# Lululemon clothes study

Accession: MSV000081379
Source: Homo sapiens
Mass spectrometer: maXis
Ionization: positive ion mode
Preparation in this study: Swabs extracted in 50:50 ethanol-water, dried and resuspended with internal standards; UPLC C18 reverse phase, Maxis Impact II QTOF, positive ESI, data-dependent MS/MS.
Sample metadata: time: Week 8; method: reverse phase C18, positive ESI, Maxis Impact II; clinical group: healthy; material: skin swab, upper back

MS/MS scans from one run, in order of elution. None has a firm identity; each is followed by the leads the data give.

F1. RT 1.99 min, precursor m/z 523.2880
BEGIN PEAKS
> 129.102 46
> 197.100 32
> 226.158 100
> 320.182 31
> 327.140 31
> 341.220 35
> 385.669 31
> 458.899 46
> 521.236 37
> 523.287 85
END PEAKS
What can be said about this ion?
Unassigned.

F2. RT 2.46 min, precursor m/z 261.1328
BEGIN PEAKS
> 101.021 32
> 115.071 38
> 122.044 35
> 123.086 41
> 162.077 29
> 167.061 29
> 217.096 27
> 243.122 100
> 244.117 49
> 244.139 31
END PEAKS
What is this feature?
Mass differences fit H2O to 243.122.

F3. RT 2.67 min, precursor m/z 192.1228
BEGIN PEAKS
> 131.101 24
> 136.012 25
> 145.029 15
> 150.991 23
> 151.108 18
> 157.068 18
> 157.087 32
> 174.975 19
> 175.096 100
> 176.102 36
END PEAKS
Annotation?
Best ion formula, uncertain: C8H18NO4+. Some main peaks are unassigned, so the spectrum may be mixed.
